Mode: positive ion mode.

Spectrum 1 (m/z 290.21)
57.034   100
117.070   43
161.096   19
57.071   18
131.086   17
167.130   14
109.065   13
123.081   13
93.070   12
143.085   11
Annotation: Low-mass fragments fit 143.085 C11H11+, 131.086 C10H11+, 123.081 C8H11O+, 117.070 C9H9+, 109.065 C7H9O+, 93.070 C7H9+, 57.071 C4H9+, 57.034 C3H5O+. Formula: undetermined. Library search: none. RT 270 s.

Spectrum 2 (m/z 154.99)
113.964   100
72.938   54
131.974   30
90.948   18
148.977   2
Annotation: Likely inorganic or metal-containing ion. RT 255 s.

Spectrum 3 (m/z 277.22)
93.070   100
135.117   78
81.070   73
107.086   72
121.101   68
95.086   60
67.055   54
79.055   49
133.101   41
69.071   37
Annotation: Low-mass fragments fit 69.071 C5H9+, 67.055 C5H7+. Formula: undetermined. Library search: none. RT 265 s.

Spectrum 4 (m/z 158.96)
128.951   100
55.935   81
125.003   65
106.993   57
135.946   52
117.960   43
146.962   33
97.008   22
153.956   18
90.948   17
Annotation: Likely inorganic or metal-containing ion. RT 256 s.

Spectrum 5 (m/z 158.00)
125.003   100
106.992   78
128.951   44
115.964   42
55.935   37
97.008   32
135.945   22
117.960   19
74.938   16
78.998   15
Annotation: Likely inorganic or metal-containing ion. RT 264 s.

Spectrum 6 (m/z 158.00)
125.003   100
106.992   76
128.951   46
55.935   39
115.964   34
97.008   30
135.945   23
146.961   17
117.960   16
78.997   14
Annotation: Likely inorganic or metal-containing ion. RT 251 s.

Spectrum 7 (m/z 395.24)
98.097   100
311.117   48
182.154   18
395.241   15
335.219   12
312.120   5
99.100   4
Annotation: Low-mass fragments fit 98.097 C6H12N+. Formula: undetermined. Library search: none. RT 250 s.

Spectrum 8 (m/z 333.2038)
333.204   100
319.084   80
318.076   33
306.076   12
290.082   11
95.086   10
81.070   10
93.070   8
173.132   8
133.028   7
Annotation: Low-mass fragments fit 95.086 C7H11+, 93.070 C7H9+, 81.070 C6H9+. Formula: undetermined. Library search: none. RT 270 s.

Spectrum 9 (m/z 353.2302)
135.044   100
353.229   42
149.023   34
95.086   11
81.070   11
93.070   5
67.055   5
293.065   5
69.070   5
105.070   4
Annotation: Low-mass fragments fit 95.086 C7H11+, 93.070 C7H9+, 81.070 C6H9+, 69.070 C5H9+, 67.055 C5H7+. Formula: undetermined. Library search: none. RT 251 s.

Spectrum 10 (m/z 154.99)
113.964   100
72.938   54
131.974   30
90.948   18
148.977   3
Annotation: Likely inorganic or metal-containing ion. RT 258 s.

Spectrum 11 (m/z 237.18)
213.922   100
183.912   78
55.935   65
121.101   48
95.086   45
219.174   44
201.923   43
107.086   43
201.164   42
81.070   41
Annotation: Formula: undetermined. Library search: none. RT 261 s.

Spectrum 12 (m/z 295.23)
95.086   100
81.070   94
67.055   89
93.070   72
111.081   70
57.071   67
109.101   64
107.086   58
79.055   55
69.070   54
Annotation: Low-mass fragments fit 95.086 C7H11+, 93.070 C7H9+, 81.070 C6H9+, 79.055 C6H7+, 69.070 C5H9+, 67.055 C5H7+, 57.071 C4H9+. Formula: undetermined. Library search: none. RT 268 s.

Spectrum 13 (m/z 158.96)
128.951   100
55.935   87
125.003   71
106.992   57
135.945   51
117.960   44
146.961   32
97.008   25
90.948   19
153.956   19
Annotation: Likely inorganic or metal-containing ion. RT 252 s.

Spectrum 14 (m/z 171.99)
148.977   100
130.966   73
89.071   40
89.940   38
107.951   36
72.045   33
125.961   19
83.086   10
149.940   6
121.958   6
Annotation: Likely inorganic or metal-containing ion. RT 261 s.

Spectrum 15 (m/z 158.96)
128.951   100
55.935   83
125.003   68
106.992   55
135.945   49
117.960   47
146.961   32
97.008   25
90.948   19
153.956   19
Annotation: Likely inorganic or metal-containing ion. RT 266 s.

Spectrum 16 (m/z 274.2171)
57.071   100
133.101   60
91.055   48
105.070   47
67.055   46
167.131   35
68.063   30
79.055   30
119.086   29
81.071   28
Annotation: Low-mass fragments fit 133.101 C10H13+, 119.086 C9H11+, 105.070 C8H9+, 91.055 C7H7+, 81.071 C6H9+, 79.055 C6H7+. Often a marker: 91.055 (benzyl or tropylium); isomers are possible. Formula: undetermined. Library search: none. RT 256 s.

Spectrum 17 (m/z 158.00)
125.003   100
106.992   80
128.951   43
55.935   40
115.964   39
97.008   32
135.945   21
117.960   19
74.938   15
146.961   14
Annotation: Likely inorganic or metal-containing ion. RT 260 s.

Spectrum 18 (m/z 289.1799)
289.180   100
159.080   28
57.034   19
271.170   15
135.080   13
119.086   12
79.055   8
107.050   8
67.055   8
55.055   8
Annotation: Low-mass fragments fit 135.080 C9H11O+, 119.086 C9H11+, 107.050 C7H7O+, 79.055 C6H7+, 67.055 C5H7+. Formula: undetermined. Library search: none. RT 258 s.

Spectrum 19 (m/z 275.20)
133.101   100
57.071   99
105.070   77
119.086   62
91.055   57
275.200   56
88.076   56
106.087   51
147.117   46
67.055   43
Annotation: Low-mass fragments fit 147.117 C11H15+, 133.101 C10H13+, 119.086 C9H11+, 105.070 C8H9+, 91.055 C7H7+, 67.055 C5H7+. Often a marker: 91.055 (benzyl or tropylium); isomers are possible. Formula: undetermined. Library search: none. RT 257 s.

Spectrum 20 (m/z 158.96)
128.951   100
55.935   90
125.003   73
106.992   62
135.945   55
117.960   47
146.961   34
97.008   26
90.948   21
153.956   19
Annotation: Likely inorganic or metal-containing ion. RT 259 s.

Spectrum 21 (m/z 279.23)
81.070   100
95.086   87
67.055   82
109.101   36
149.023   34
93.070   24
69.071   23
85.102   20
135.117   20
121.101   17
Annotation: Low-mass fragments fit 135.117 C10H15+, 85.102 C6H13+, 69.071 C5H9+, 67.055 C5H7+. Formula: undetermined. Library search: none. RT 268 s.

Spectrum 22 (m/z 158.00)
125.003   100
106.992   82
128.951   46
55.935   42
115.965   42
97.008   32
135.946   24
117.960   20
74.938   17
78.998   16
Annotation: Likely inorganic or metal-containing ion. RT 256 s.

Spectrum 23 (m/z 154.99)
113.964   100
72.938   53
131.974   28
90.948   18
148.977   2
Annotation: Likely inorganic or metal-containing ion. RT 262 s.

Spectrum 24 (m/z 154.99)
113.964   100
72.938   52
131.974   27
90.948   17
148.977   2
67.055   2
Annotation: Likely inorganic or metal-containing ion. RT 269 s.

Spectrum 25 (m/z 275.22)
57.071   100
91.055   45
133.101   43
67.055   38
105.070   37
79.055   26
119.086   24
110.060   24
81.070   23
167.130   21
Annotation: Tentatively the lipid FA 14:5 amide of isobutylamine (C18H27NO, [M+H]+). The selected precursor is its M+1 isotope peak. RT 260 s.

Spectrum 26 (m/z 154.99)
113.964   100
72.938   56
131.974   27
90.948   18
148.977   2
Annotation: Likely inorganic or metal-containing ion. RT 265 s.

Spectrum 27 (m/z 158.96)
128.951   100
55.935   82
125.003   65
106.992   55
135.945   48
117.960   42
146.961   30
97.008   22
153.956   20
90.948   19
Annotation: Likely inorganic or metal-containing ion. RT 249 s.

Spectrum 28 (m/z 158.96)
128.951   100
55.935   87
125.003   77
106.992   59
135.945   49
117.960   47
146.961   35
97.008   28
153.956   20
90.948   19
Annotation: Likely inorganic or metal-containing ion. RT 262 s.

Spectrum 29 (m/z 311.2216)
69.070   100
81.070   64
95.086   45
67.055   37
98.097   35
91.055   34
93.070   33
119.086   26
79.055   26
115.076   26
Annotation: Low-mass fragments fit 119.086 C9H11+, 115.076 C6H11O2+, 98.097 C6H12N+, 95.086 C7H11+, 93.070 C7H9+, 91.055 C7H7+, 81.070 C6H9+, 79.055 C6H7+, 69.070 C5H9+, 67.055 C5H7+. Often a marker: 91.055 (benzyl or tropylium); isomers are possible. Formula: undetermined. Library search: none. RT 251 s.

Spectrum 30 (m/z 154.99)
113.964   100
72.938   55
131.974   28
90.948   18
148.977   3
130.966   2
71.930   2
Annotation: Likely inorganic or metal-containing ion. RT 252 s.

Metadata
Species: Euphorbiaceae
MS platform: Q-Exactive Plus
Preparation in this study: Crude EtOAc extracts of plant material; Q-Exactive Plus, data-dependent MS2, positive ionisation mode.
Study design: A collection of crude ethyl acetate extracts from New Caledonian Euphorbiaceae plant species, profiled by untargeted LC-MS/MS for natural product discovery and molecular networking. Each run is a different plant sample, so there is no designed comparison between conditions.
Extract: ethyl acetate
Setting: New Caledonia
Method: Q-Exactive Plus, ddMS2, positive mode
Material: plant crude extract
Data set: New Caledonian Euphorbiaceae part1
Keywords: euphorbiaceae, new-caledonia
Repository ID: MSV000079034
